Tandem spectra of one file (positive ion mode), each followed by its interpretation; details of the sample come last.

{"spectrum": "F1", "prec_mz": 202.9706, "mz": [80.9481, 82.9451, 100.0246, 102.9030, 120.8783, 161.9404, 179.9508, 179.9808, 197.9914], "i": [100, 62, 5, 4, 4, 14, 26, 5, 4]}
Reads as inorganic or metal-containing ion. RT = 0.6 min

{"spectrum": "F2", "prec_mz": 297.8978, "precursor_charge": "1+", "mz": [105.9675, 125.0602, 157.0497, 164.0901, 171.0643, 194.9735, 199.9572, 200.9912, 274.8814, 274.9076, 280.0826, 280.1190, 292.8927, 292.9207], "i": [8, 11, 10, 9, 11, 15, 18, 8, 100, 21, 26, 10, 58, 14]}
Reads as inorganic or metal-containing ion. RT = 0.8 min

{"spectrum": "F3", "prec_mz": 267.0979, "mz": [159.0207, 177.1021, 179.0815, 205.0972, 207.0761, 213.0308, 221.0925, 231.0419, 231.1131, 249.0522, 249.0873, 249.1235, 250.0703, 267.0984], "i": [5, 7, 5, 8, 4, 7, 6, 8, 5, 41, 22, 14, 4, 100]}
Ion formula probably C12H15N2O5+. The call may need more than this one scan. RT = 1.0 min

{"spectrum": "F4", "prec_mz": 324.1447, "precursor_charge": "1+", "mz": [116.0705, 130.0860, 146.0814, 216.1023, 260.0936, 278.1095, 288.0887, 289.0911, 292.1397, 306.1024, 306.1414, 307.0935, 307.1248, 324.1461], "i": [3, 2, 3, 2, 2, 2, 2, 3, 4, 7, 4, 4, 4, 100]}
By mass alone: 146.0814 C6H12NO3+, 130.0860 C6H12NO2+, 116.0705 C5H10NO2+. RT = 1.0 min

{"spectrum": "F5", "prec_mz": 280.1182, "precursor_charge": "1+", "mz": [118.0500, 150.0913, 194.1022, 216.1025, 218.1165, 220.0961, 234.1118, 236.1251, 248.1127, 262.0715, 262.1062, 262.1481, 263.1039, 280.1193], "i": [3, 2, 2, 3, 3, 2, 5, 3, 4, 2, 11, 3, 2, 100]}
Ion formula probably C14H18NO5+. A better scan would help confirm this. RT = 1.0 min.
Peak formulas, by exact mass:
  118.0500: C4H8NO3+
  150.0913: C9H12NO+
  216.1025: C13H14NO2+ (loss of CH2O2 + H2O)
  220.0961: C12H14NO3+ (loss of C2H4O2)
  234.1118: C13H16NO3+ (loss of CH2O2)
  280.1193: C14H18NO5+ (precursor)
Chance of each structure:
  O=C(O)C1C2C=CC3(CN(CC4CCCO4)C(=O)C13)O2 as [M+H]+ (8%)
  COc1ccc(C=NC2C(O)OC(CO)C(O)C2O)cc1 as [M+H-H2O]+ (5%)
  CCOc1cc(CO)cc2c1OCC(=O)N2CC(C)=O as [M+H]+ (4%)
  not listed (83%)

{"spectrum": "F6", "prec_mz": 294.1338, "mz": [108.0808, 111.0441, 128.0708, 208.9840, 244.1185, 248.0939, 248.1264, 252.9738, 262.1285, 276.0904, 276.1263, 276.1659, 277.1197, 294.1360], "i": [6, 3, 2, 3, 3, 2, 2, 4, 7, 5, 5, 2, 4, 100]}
By mass alone: 128.0708 C6H10NO2+, 111.0441 C6H7O2+, 108.0808 C7H10N+. RT = 1.1 min

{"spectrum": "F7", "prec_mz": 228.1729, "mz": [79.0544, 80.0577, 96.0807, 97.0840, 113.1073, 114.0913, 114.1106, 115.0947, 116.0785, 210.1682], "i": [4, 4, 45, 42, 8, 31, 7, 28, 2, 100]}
By mass alone: 96.0807 C6H10N+. RT = 2.5 min

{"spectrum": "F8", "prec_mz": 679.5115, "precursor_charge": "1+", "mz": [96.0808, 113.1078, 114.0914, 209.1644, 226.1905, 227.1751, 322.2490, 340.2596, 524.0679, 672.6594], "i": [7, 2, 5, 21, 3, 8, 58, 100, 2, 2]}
Ion formula probably C36H67N6O6+. RT = 3.8 min.
Peak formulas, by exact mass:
  96.0808: C6H10N+
  114.0914: C6H12NO+
  209.1644: C12H21N2O+
  227.1751: C12H23N2O2+
  322.2490: C18H32N3O2+
  340.2596: C18H34N3O3+

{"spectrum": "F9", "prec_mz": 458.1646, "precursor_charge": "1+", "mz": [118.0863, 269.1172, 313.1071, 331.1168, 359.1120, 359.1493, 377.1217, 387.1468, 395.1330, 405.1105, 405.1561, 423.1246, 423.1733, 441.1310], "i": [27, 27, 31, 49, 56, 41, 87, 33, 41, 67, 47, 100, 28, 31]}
Reads as metal adduct ion. RT = 3.8 min

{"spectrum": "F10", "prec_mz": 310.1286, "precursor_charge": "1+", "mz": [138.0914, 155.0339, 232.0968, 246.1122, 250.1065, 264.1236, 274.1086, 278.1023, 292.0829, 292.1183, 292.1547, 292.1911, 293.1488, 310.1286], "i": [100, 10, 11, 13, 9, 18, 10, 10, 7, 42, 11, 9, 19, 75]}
Ion C15H20NO6+, likely [M+H]+ of C15H19NO6; structure open. RT = 4.1 min.
Peak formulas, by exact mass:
  138.0914: C8H12NO+
  155.0339: C7H7O4+
  232.0968: C13H14NO3+ (loss of C2H6O3)
  246.1122: C14H16NO3+ (loss of CH2O2 + H2O)
  264.1236: C14H18NO4+ (loss of CH2O2)
  278.1023: C14H16NO5+ (loss of CH4O)
  292.1183: C15H18NO5+ (loss of H2O)
  310.1286: C15H20NO6+ (precursor)

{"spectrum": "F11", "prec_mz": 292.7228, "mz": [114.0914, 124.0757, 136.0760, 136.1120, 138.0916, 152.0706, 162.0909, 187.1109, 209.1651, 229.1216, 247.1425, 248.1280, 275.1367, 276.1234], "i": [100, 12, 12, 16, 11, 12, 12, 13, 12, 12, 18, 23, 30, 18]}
No annotation. RT = 4.4 min

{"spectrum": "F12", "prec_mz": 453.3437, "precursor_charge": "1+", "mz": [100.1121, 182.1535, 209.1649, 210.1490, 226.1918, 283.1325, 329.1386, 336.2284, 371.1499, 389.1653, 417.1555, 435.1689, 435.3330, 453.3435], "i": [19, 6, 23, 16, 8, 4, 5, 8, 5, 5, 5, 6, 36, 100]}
The ion is C24H45N4O4+. A better scan would help confirm this. RT = 4.7 min.
Peak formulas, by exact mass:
  100.1121: C6H14N+
  182.1535: C11H20NO+
  209.1649: C12H21N2O+
  210.1490: C12H20NO2+
  226.1918: C12H24N3O+
  336.2284: C18H30N3O3+
  435.3330: C24H43N4O3+ (loss of H2O)
  453.3435: C24H45N4O4+ (precursor)

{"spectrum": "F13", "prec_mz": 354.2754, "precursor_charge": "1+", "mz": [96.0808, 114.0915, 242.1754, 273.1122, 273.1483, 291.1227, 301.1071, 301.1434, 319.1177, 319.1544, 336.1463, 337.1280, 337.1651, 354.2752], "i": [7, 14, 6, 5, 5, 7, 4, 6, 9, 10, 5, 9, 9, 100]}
By mass alone: 114.0915 C6H12NO+, 96.0808 C6H10N+. RT = 5.1 min

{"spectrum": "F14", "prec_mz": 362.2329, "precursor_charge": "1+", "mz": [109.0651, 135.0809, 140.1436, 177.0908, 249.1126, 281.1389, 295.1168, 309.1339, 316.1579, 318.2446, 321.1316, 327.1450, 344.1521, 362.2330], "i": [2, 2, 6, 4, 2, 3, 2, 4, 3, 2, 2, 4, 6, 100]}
Ion formula probably C21H32NO4+. RT = 5.4 min.
Peak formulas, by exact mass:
  109.0651: C7H9O+
  135.0809: C9H11O+
  140.1436: C9H18N+
  177.0908: C11H13O2+
  249.1126: C14H17O4+
  362.2330: C21H32NO4+ (precursor)

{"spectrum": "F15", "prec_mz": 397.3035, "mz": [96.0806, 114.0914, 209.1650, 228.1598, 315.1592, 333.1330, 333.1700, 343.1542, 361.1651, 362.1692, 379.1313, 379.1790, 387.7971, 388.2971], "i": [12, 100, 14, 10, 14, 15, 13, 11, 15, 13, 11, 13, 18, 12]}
By mass alone: 114.0914 C6H12NO+, 96.0806 C6H10N+. RT = 5.5 min

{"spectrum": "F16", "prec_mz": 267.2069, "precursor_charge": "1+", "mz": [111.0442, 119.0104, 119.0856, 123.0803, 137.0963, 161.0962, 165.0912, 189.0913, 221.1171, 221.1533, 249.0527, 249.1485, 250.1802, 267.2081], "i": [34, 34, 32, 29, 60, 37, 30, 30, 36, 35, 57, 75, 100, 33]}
Ion formula probably C15H27N2O2+. RT = 6.7 min.
Peak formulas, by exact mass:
  111.0442: C6H7O2+
  119.0856: C9H11+
  137.0963: C9H13O+
  165.0912: C10H13O2+
  221.1533: C14H21O2+ (loss of CH6N2)
  250.1802: C15H24NO2+ (loss of NH3)
  267.2081: C15H27N2O2+ (precursor)

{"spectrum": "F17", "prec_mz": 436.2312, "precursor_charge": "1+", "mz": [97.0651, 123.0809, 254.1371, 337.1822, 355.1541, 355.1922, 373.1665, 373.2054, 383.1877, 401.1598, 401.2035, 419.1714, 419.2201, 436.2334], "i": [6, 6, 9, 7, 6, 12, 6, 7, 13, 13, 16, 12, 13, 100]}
By mass alone: 97.0651 C6H9O+. RT = 7.0 min

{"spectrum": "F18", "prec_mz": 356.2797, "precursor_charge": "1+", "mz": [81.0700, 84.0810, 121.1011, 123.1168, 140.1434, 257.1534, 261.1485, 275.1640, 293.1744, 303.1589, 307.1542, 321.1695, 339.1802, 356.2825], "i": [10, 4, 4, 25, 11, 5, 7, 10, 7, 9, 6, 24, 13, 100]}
By mass alone: 140.1434 C9H18N+, 123.1168 C9H15+, 121.1011 C9H13+, 84.0810 C5H10N+, 81.0700 C6H9+. Possible markers: 84.0810 (lysine or pipecolate immonium). RT = 7.7 min

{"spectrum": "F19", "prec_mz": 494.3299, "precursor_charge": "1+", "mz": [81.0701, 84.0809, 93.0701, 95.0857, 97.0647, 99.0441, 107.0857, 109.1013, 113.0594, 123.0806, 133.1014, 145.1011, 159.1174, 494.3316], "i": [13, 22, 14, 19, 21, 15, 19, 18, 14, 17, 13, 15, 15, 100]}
Ion formula probably C28H48NO4S+. A better scan would help confirm this. RT = 7.9 min.
Peak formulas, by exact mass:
  81.0701: C6H9+
  84.0809: C5H10N+
  93.0701: C7H9+
  95.0857: C7H11+
  97.0647: C6H9O+
  99.0441: C5H7O2+
  107.0857: C8H11+
  109.1013: C8H13+
  113.0594: C6H9O2+
  133.1014: C10H13+
  145.1011: C11H13+
  159.1174: C12H15+
  494.3316: C28H48NO4S+ (precursor)

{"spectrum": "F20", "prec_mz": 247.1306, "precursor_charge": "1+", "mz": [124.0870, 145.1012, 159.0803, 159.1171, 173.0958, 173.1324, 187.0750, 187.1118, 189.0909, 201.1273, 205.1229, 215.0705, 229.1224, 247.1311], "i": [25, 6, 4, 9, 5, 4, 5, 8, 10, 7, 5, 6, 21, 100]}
Ion formula probably C13H20NaO3+. RT = 8.5 min

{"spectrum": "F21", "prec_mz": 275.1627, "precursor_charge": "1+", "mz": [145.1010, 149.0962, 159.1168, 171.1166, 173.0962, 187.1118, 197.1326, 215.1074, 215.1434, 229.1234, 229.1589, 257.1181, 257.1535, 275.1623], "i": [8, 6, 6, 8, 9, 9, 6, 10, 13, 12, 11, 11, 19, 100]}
By mass alone: 171.1166 C13H15+, 159.1168 C12H15+, 149.0962 C10H13O+, 145.1010 C11H13+. RT = 8.7 min

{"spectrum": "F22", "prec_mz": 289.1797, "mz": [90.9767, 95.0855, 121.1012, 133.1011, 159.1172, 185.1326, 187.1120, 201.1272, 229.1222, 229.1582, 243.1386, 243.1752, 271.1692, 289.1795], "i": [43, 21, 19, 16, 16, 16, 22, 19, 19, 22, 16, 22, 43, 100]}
The ion is C18H25O3+. RT = 8.9 min.
Peak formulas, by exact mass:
  95.0855: C7H11+
  121.1012: C9H13+
  133.1011: C10H13+
  159.1172: C12H15+
  185.1326: C14H17+
  187.1120: C13H15O+
  201.1272: C14H17O+ (loss of C4H8O2)
  229.1222: C15H17O2+ (loss of C3H8O)
  229.1582: C16H21O+ (loss of C2H4O2)
  243.1386: C16H19O2+ (loss of C2H6O)
  243.1752: C17H23O+ (loss of CH2O2)
  271.1692: C18H23O2+ (loss of H2O)
  289.1795: C18H25O3+ (precursor)

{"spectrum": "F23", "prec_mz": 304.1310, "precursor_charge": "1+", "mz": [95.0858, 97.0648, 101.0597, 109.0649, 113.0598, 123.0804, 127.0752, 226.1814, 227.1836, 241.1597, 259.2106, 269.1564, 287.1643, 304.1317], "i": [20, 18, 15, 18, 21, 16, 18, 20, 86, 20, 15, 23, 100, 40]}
The ion is C18H19NNaO2+. Another ion of the same compound would help confirm this. RT = 9.1 min

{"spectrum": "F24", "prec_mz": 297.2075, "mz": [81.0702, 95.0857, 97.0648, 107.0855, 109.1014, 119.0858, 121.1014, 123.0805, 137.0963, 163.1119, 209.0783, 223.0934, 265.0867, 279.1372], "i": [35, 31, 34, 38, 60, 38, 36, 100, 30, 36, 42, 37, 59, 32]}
By mass alone: 163.1119 C11H15O+, 137.0963 C9H13O+, 121.1014 C9H13+, 119.0858 C9H11+, 109.1014 C8H13+, 107.0855 C8H11+, 97.0648 C6H9O+, 95.0857 C7H11+, 81.0702 C6H9+. RT = 9.5 min

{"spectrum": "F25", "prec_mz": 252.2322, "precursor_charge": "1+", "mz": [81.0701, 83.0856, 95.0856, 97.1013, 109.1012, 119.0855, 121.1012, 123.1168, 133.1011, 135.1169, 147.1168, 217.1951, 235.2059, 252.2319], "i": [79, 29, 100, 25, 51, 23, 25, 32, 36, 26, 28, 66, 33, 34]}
Tentatively the lipid FA 16:2 amide (C16H29NO, [M+H]+). RT = 10.1 min.
Peak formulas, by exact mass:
  81.0701: C6H9+
  83.0856: C6H11+
  95.0856: C7H11+
  97.1013: C7H13+
  109.1012: C8H13+
  119.0855: C9H11+
  121.1012: C9H13+
  123.1168: C9H15+
  133.1011: C10H13+
  135.1169: C10H15+
  217.1951: C16H25+ (loss of H2O + NH3)
  235.2059: C16H27O+ (loss of NH3)
  252.2319: C16H30NO+ (precursor)

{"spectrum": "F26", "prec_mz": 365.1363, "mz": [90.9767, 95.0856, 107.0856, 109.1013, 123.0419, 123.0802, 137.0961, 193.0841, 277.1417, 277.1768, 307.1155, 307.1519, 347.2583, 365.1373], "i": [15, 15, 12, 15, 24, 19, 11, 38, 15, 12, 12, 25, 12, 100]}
Ion C20H22NaO5+, likely [M+Na]+ of C20H22O5; structure open. RT = 10.5 min.
Peak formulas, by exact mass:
  95.0856: C7H11+
  107.0856: C8H11+
  109.1013: C8H13+
  123.0419: C5H8NaO2+
  137.0961: C9H13O+
  193.0841: C9H14NaO3+
  365.1373: C20H22NaO5+ (precursor)

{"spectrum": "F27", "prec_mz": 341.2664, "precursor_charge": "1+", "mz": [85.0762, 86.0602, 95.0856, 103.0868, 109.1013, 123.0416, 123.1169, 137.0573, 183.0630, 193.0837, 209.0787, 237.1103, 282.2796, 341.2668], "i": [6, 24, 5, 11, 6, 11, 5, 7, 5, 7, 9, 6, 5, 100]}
The ion is C18H38NaO4+. Another ion of the same compound would help confirm this. RT = 10.9 min

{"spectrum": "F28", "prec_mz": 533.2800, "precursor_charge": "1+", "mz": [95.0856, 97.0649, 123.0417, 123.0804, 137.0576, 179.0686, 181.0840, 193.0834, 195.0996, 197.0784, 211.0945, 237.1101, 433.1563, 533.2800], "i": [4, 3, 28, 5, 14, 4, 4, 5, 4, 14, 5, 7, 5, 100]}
By mass alone: 97.0649 C6H9O+, 95.0856 C7H11+. RT = 11.3 min

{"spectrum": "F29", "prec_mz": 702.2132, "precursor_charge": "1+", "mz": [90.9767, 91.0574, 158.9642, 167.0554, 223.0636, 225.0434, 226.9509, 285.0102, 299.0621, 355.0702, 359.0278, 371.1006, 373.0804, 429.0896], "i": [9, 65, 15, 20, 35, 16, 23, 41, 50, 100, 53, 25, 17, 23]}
Reads as siloxane background ion. RT = 12.0 min

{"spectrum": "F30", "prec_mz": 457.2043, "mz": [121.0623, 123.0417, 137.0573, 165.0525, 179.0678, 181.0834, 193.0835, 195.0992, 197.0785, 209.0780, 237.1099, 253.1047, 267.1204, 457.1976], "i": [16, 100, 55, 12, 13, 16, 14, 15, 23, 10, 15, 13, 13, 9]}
Ion C20H34NaO10+, likely [M+Na]+ of C20H34O10; structure open. RT = 12.1 min.
Peak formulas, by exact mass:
  121.0623: C6H10NaO+
  123.0417: C5H8NaO2+
  137.0573: C6H10NaO2+
  165.0525: C7H10NaO3+
  179.0678: C8H12NaO3+
  181.0834: C8H14NaO3+
  193.0835: C9H14NaO3+
  195.0992: C9H16NaO3+
  197.0785: C8H14NaO4+
  209.0780: C9H14NaO4+
  237.1099: C11H18NaO4+
  253.1047: C11H18NaO5+
  267.1204: C12H20NaO5+

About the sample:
Source given for the study: environmental samples
Instrument: Q Exactive
Run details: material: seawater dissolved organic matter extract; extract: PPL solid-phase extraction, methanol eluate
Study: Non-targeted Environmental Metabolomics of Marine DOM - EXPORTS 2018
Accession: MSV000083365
